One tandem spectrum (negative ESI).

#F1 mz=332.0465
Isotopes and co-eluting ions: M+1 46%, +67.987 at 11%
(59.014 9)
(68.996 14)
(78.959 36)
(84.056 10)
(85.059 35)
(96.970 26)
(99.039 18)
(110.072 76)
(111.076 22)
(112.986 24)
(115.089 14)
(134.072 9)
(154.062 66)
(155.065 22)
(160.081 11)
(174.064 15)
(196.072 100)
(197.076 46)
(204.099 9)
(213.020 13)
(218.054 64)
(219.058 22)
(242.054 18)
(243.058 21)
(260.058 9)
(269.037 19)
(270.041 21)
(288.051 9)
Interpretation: Unknown. Eluted at 81 s. Collision energy 40.

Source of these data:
Sample origin: Caenorhabditis elegans
Preparation in this study: Pooled samples resuspended in 120 uL water; HSS T3 UPLC, water/acetonitrile with 0.1% formic acid gradient; Q Exactive Orbitrap, positive and negative, 70-1000 m/z, data-dependent MS/MS.
Fraction: 4.5-5 min
Method: negative mode
Treatment: heat shock
This injection: fractionation: fraction 4.5-5 min
Project: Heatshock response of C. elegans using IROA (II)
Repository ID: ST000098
